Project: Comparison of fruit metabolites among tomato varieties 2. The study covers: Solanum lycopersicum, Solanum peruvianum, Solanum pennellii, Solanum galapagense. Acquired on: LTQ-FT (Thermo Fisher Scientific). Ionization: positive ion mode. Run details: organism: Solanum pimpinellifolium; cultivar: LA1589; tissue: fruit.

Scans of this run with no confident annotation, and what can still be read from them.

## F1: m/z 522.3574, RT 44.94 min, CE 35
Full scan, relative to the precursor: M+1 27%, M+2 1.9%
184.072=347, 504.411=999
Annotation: Tentative composition C26H53NO7P+. Much of the strong signal is not assigned to this ion.

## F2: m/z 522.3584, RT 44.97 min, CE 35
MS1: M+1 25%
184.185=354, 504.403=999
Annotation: Ion formula C26H53NO7P+; adduct and structure open. This scan alone may not settle the call. Much of the strong signal is not assigned to this ion.

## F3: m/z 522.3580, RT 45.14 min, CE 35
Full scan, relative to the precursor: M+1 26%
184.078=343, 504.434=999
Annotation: Tentative composition C26H53NO7P+. Much of the strong signal is not assigned to this ion.

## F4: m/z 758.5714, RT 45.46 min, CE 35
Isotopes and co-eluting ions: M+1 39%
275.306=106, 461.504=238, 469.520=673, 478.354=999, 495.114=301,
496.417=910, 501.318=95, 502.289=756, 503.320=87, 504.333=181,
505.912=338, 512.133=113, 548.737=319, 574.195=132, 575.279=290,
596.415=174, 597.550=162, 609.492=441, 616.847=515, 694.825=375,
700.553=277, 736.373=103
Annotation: Tentative composition C42H81NO8P+. This scan alone may not settle the call.

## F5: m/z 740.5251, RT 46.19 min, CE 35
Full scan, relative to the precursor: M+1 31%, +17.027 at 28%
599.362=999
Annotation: Tentative composition C41H75NO8P+. This scan alone may not settle the call. (p = 0.70)

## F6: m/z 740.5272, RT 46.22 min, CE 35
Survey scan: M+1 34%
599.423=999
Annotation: Tentative composition C41H75NO8P+. This scan alone may not settle the call. Much of the strong signal is not assigned to this ion.

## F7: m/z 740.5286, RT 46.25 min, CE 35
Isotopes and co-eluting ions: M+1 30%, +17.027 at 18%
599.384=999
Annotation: Tentative composition C41H75NO8P+. This scan alone may not settle the call. Much of the strong signal is not assigned to this ion.

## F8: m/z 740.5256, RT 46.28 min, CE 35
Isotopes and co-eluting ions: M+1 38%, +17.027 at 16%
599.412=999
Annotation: Tentative composition C41H75NO8P+. This scan alone may not settle the call. (p = 0.70).
Peak assignments: 599.412 C33H60O7P+ (loss of C8H15NO)

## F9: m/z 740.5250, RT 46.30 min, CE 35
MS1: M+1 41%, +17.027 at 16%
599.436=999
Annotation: Tentative composition C41H75NO8P+. This scan alone may not settle the call.

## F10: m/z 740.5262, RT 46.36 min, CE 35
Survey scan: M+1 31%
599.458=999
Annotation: Tentative composition C41H75NO8P+. This scan alone may not settle the call. (p = 0.70).
Peak assignments: 599.458 C38H64O3P+ (loss of C3H11NO5)

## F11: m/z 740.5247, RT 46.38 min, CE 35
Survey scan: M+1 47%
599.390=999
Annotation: Tentative composition C41H75NO8P+. This scan alone may not settle the call. (p = 0.70)

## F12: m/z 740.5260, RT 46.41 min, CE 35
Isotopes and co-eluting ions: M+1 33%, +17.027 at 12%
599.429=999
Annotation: Tentative composition C41H75NO8P+. This scan alone may not settle the call. (p = 0.70)

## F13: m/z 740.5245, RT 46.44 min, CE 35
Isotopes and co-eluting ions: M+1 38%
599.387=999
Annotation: Tentative composition C41H75NO8P+. This scan alone may not settle the call. Much of the strong signal is not assigned to this ion.

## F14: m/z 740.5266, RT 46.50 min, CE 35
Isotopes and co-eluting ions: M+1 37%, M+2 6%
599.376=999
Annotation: Tentative composition C41H75NO8P+. This scan alone may not settle the call. (p = 0.70).
Peak assignments: 599.376 C32H56O8P+ (loss of C9H19N)

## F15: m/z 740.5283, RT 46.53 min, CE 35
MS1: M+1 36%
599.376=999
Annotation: Tentative composition C41H75NO8P+. This scan alone may not settle the call. (p = 0.70).
Peak assignments: 599.376 C32H56O8P+ (loss of C9H19N)

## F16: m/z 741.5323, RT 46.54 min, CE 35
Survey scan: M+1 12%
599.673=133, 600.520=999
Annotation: Tentative composition C41H75NO8P+. The selected precursor is its M+1 isotope peak.

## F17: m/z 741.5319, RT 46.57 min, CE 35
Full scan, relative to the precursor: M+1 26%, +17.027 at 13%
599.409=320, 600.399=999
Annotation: Tentative composition C41H75NO8P+. The selected precursor is its M+1 isotope peak. (p = 0.51)

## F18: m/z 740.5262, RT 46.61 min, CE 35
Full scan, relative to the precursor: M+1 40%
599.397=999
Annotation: A weak lead: PE 34:1, C39H76NO8P, [M+Na]+. Another ion of the same compound would help confirm this. (p = 0.55)

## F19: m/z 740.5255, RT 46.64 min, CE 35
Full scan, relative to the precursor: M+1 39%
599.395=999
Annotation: A weak lead: PE 34:1, C39H76NO8P, [M+Na]+. Another ion of the same compound would help confirm this. (p = 0.58)

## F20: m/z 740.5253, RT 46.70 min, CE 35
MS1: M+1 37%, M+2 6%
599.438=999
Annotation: A weak lead: PE 34:1, C39H76NO8P, [M+Na]+. Another ion of the same compound would help confirm this. (p = 0.63).
Peak assignments: 599.438 C32H65NaO6P+ (loss of C7H11NO2)

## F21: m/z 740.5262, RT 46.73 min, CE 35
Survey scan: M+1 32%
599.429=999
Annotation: A weak lead: PE 34:1, C39H76NO8P, [M+Na]+. Another ion of the same compound would help confirm this. (p = 0.62)

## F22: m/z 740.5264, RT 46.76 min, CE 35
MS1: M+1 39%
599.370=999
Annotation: A weak lead: PE 34:1, C39H76NO8P, [M+Na]+. Another ion of the same compound would help confirm this. (p = 0.60).
Peak assignments: 599.370 C30H57NaO8P+ (loss of C9H19N)
